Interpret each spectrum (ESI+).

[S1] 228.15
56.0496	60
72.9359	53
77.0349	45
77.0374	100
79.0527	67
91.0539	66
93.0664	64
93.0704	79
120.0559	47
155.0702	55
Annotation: Small ions: 120.0559 C6H6N3+, 93.0704 C7H9+, 91.0539 C7H7+, 56.0496 C3H6N+. Commonly read as 91.0539 (benzyl or tropylium), though other structures fit. It comes off at 7.9 min.

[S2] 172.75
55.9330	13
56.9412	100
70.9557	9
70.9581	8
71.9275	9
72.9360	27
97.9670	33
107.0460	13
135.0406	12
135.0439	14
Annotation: Reads as inorganic or metal-containing ion. Estimated probability 0.80. It comes off at 7.9 min.

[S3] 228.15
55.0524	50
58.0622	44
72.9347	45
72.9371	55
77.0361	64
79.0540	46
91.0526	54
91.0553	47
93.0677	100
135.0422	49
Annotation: Small ions: 79.0540 C6H7+. It comes off at 7.9 min.

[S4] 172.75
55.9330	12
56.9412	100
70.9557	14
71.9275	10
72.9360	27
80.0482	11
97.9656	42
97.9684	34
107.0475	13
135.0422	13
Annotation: Reads as inorganic or metal-containing ion. Estimated probability 0.80. It comes off at 7.9 min.

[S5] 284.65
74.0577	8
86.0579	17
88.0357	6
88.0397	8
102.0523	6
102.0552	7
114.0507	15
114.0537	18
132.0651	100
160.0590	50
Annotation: Unassigned. It comes off at 7.9 min.

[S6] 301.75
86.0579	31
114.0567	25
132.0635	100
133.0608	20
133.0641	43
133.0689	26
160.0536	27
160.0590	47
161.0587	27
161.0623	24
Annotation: Unassigned. It comes off at 7.9 min.

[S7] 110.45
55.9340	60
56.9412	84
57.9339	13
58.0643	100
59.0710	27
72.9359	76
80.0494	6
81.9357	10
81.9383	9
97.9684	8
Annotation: Not annotated. It comes off at 7.9 min.

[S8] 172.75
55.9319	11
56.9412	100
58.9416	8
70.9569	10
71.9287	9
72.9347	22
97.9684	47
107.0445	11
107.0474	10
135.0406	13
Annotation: Reads as inorganic or metal-containing ion. Estimated probability 0.80. It comes off at 7.9 min.

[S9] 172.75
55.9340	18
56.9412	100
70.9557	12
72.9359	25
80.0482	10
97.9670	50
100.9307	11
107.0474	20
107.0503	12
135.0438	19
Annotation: Reads as inorganic or metal-containing ion. Estimated probability 0.80. It comes off at 7.9 min.

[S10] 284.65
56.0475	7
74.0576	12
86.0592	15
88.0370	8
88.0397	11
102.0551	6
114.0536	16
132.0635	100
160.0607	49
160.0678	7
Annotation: Unknown. It comes off at 7.9 min.

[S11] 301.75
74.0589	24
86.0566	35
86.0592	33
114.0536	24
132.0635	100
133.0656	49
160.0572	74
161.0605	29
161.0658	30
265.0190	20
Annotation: Unassigned. It comes off at 7.9 min.

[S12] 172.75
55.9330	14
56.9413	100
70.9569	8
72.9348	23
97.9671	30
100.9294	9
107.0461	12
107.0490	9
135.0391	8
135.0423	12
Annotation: Reads as inorganic or metal-containing ion. Estimated probability 0.80. It comes off at 8.0 min.

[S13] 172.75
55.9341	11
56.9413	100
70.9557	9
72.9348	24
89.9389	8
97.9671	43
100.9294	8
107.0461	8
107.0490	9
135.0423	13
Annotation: Reads as inorganic or metal-containing ion. Estimated probability 0.80. It comes off at 8.0 min.

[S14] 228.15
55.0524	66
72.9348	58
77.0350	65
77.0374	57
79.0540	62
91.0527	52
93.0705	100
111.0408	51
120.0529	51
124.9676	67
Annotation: Small ions: 79.0540 C6H7+. It comes off at 8.0 min.

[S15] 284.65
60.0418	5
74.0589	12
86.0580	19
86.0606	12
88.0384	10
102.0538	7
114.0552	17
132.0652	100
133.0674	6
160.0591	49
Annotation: Not annotated. It comes off at 8.0 min.

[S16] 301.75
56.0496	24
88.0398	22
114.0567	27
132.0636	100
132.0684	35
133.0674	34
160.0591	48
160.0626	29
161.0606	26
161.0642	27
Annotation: Small ions: 88.0398 C3H6NO2+, 56.0496 C3H6N+. It comes off at 8.0 min.

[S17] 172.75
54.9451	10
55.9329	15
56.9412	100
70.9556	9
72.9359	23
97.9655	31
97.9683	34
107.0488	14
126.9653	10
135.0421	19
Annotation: Reads as inorganic or metal-containing ion. Estimated probability 0.80. It comes off at 8.0 min.

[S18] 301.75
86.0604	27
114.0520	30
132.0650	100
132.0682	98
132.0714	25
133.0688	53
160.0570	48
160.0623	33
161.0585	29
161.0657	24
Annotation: Small ions: 86.0604 C4H8NO+. It comes off at 8.0 min.

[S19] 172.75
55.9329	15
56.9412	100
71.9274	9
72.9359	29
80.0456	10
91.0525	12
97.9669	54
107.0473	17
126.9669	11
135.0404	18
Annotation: Reads as inorganic or metal-containing ion. Estimated probability 0.80. It comes off at 8.0 min.

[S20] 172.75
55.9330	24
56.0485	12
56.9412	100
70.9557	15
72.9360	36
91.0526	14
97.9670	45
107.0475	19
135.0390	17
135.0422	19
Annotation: Reads as inorganic or metal-containing ion. Estimated probability 0.80. It comes off at 8.0 min.

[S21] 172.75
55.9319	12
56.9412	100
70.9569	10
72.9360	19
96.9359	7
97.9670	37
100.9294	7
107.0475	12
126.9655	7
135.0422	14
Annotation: Reads as inorganic or metal-containing ion. Estimated probability 0.80. It comes off at 8.0 min.

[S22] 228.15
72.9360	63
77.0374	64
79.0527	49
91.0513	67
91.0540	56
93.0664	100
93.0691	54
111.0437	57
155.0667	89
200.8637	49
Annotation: Small ions: 91.0540 C7H7+. Commonly read as 91.0540 (benzyl or tropylium), though other structures fit. It comes off at 8.0 min.

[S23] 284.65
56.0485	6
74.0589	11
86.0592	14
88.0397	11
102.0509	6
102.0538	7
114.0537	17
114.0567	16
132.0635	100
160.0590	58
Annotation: Not annotated. It comes off at 8.0 min.

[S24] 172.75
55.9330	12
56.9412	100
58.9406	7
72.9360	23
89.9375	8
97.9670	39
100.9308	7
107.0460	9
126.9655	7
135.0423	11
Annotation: Reads as inorganic or metal-containing ion. Estimated probability 0.80. It comes off at 8.0 min.

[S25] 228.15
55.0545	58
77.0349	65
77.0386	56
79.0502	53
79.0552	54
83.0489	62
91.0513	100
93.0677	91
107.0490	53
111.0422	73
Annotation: Small ions: 77.0386 C6H5+, 55.0545 C4H7+. It comes off at 8.0 min.

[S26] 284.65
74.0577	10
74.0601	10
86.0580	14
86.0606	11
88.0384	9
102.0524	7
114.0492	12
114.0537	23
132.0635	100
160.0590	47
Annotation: Small ions: 74.0601 C3H8NO+. It comes off at 8.0 min.

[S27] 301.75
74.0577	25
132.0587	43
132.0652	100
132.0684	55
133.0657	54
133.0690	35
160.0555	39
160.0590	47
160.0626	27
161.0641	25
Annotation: Unknown. It comes off at 8.0 min.

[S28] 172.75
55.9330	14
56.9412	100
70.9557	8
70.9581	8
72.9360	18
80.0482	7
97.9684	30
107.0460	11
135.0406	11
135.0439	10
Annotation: Reads as inorganic or metal-containing ion. Estimated probability 0.80. It comes off at 8.0 min.

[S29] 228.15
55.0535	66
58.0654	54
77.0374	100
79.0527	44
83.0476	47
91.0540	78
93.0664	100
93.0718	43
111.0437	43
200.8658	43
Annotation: Small ions: 91.0540 C7H7+, 58.0654 C3H8N+. Commonly read as 91.0540 (benzyl or tropylium), though other structures fit. It comes off at 8.0 min.

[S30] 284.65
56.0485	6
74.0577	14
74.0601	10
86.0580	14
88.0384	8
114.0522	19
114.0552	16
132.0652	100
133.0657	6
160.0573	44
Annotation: Small ions: 74.0601 C3H8NO+. It comes off at 8.0 min.

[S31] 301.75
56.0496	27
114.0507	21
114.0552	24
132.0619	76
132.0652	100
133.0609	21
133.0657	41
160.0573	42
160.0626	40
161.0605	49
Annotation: Small ions: 56.0496 C3H6N+. It comes off at 8.0 min.

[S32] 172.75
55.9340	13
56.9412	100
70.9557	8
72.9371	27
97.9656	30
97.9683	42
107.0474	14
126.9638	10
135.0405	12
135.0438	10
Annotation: Reads as inorganic or metal-containing ion. Estimated probability 0.80. It comes off at 8.0 min.

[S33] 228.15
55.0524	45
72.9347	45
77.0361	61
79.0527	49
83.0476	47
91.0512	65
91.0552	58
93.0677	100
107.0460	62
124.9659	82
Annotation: Unknown. It comes off at 8.0 min.

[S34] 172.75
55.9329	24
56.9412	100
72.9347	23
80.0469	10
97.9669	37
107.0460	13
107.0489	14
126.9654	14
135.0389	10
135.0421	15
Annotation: Reads as inorganic or metal-containing ion. Estimated probability 0.80. It comes off at 8.1 min.

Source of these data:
Source given for the study: Water
Material: river water passive sampler extract
Method: in-house method, reversed-phase LC-HRMS
